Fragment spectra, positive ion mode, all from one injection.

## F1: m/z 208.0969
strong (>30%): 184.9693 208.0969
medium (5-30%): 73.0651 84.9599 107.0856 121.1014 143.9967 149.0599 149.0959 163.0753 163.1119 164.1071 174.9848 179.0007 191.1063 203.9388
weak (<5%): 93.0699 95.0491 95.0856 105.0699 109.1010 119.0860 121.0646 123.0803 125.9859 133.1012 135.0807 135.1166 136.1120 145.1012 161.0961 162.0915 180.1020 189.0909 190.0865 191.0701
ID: Tentative composition C11H14NO3+. RT 21 s.

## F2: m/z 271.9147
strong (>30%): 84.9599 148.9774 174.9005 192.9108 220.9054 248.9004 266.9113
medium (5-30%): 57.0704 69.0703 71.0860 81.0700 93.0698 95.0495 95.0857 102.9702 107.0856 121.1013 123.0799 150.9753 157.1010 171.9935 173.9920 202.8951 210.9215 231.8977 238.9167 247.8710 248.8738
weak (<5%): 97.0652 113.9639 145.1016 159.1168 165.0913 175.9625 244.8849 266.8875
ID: Reads as inorganic or metal-containing ion. RT 55 s.

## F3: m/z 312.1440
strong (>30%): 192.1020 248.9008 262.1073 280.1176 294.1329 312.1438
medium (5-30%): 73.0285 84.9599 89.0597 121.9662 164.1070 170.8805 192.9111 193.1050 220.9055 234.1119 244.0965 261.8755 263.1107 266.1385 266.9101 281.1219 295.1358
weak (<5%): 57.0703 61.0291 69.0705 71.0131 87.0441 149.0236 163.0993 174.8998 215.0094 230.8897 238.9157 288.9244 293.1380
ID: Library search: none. Candidate ion formulas, none certain: C15H22NO6+ (52% of fragment height). The first would be C15H21NO6 as [M+H]+. Assuming C15H22NO6+: assigned ions: 294.1329 C15H20NO5+, 280.1176 C14H18NO5+, 266.1385 C14H20NO4+, 262.1073 C14H16NO4+, 244.0965 C14H14NO3+, 234.1119 C13H16NO3+, 192.1020 C11H14NO2+, 164.1070 C10H14NO+, 89.0597 C4H9O2+, 73.0285 C3H5O2+, 57.0703 C4H9+. Mass differences fit H2O to 294.1329, CH4O to 280.1176, CH2O2 to 266.1385. RT 24 s.

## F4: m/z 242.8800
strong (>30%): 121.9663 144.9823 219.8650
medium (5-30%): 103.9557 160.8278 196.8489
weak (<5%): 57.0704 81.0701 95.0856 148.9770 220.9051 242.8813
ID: Reads as inorganic or metal-containing ion. RT 77 s.

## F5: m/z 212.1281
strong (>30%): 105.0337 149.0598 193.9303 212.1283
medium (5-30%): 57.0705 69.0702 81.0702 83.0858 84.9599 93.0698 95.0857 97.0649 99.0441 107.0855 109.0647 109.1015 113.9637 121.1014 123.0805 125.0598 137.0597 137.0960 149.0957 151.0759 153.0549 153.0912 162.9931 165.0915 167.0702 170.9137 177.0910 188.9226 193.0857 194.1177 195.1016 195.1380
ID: Tentative composition C11H18NO3+. RT 27 s.
Peak formulas, by exact mass: 57.0705 = C4H9+; 69.0702 = C5H9+; 81.0702 = C6H9+; 83.0858 = C6H11+; 93.0698 = C7H9+; 95.0857 = C7H11+; 97.0649 = C6H9O+; 99.0441 = C5H7O2+; 105.0337 = C7H5O+; 107.0855 = C8H11+; 109.0647 = C7H9O+; 109.1015 = C8H13+; 121.1014 = C9H13+; 123.0805 = C8H11O+; 125.0598 = C7H9O2+; 137.0597 = C8H9O2+; 137.0960 = C9H13O+; 149.0598 = C9H9O2+; 149.0957 = C10H13O+; 151.0759 = C9H11O2+; 153.0549 = C8H9O3+; 153.0912 = C9H13O2+; 165.0915 = C10H13O2+; 167.0702 = C9H11O3+; 177.0910 = C11H13O2+; 194.1177 = C11H16NO2+; 195.1016 = C11H15O3+; 212.1283 = C11H18NO3+ precursor

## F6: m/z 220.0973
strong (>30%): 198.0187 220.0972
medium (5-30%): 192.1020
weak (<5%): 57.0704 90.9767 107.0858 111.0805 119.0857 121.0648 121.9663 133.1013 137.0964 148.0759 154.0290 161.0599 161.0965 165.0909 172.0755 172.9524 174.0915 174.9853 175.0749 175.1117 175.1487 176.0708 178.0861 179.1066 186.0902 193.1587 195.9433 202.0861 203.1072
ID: Tentative composition C12H14NO3+. RT 81 s.

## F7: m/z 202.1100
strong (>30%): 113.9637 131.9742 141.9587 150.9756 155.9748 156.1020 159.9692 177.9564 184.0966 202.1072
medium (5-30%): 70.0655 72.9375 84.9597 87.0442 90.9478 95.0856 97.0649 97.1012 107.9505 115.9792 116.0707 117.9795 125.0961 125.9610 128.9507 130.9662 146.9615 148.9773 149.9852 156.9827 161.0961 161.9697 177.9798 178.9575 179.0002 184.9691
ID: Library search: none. No formula scored well. By mass alone: 97.1012 C7H13+, 95.0856 C7H11+, 70.0655 C4H8N+. RT 21 s.

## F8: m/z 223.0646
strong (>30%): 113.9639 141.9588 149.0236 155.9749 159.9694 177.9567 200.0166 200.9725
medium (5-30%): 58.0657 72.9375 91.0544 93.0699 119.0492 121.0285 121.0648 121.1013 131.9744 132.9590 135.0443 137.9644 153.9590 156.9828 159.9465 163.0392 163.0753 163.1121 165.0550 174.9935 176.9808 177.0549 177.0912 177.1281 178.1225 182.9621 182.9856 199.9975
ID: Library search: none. No formula scored well. By mass alone: 93.0699 C7H9+, 91.0544 C7H7+, 58.0657 C3H8N+. RT 81 s.

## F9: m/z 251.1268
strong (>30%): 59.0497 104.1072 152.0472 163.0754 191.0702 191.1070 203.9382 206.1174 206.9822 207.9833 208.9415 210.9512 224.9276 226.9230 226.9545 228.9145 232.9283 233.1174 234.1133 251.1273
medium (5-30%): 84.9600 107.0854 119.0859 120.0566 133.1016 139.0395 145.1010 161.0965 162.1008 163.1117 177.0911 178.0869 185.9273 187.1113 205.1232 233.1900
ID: C14H19O4+; most likely C14H18O4 as [M+H]+. No structure assigned. Some main peaks are unassigned, so the spectrum may be mixed. RT 30 s.

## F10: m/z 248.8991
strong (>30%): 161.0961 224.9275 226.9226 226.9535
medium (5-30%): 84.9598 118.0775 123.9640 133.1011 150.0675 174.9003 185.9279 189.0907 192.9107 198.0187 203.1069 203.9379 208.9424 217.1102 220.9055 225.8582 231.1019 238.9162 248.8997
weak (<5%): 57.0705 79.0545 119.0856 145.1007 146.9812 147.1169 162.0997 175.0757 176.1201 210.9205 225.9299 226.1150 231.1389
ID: Reads as inorganic or metal-containing ion. RT 47 s.

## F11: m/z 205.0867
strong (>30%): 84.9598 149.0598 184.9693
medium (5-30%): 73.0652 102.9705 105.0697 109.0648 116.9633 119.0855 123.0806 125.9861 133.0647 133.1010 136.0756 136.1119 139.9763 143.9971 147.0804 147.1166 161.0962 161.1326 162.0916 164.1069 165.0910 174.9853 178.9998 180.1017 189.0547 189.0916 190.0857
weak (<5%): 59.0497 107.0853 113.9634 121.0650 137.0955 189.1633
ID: Tentative composition C12H13O3+. Another ion of the same compound would help confirm this. Some main peaks are unassigned, so the spectrum may be mixed. RT 22 s.

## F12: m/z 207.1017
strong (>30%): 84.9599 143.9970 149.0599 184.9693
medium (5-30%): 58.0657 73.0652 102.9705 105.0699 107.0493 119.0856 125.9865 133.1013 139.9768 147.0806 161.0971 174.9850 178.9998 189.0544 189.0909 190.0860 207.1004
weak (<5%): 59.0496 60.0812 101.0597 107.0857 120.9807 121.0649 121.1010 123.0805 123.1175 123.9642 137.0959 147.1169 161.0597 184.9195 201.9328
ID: C12H15O3+; most likely C12H14O3 as [M+H]+. No structure assigned. Some main peaks are unassigned, so the spectrum may be mixed. RT 81 s.

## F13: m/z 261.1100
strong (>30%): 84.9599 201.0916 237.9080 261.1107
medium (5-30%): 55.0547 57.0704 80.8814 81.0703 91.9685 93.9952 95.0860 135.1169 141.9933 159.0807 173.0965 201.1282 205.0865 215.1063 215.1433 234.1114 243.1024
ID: Tentative composition C13H18NaO4+. The call may need more than this one scan. RT 54 s.

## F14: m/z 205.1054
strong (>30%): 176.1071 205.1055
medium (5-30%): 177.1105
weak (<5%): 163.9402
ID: Tentative composition C12H14NO2+. The selected precursor is its M+1 isotope peak. RT 63 s.

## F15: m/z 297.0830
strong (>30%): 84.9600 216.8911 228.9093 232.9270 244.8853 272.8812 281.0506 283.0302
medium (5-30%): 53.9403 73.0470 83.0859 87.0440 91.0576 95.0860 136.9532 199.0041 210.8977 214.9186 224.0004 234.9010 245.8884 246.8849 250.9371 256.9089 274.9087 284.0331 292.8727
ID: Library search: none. No formula scored well. By mass alone: 95.0860 C7H11+, 87.0440 C4H7O2+, 83.0859 C6H11+. RT 55 s.

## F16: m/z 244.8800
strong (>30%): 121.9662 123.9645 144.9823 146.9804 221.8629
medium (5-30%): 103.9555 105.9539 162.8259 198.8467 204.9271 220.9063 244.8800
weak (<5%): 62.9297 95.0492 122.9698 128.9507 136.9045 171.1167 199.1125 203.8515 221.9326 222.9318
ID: Reads as inorganic or metal-containing ion. RT 70 s.

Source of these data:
Acquired on: Q Exactive
Study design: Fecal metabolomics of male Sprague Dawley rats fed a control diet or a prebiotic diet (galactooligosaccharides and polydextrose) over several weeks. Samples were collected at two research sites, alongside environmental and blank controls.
This injection: material: sulfa drug standard mix (sulfamethazine, sulfamethizole, sulfachloropyridazine, amitriptyline, coumarin 314); run type: standard
Dataset: ONR RatStudy
